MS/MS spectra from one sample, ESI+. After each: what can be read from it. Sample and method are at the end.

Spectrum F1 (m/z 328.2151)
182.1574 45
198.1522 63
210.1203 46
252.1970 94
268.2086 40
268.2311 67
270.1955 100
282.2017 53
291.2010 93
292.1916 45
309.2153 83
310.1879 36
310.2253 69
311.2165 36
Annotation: Losses from the precursor: C6H10O4 to 182.1574. Retention 3.2 min.

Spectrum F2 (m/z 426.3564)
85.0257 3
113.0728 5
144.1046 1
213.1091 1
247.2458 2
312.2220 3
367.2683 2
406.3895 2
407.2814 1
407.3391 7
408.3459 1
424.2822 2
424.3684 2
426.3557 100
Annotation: Losses from the precursor: H2O to 408.3459. Low-mass fragments fit 113.0728 C5H9N2O+. Retention 6.3 min.

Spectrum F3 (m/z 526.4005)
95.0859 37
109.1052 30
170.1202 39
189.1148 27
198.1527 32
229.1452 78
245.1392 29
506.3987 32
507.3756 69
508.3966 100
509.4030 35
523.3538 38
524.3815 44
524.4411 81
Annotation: Losses from the precursor: HF to 506.3987. Low-mass fragments fit 95.0859 C7H11+. Retention 7.6 min.

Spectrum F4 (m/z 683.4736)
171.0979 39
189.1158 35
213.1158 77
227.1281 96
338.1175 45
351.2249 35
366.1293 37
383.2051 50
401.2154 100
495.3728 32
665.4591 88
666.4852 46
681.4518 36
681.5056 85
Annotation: Formula candidates: C39H63N4O6+ (score 0.10, explains 80%). Retention 8.1 min.

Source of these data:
Organism: Homo sapiens
Mass spectrometer: maXis
Preparation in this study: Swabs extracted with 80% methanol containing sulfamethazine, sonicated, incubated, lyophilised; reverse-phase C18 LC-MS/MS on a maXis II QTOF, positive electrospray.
Extract: 80% methanol
Treatment: decomposition of donor body outdoors
Method: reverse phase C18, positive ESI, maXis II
Material: skin swab
Clinical group: deceased
Title: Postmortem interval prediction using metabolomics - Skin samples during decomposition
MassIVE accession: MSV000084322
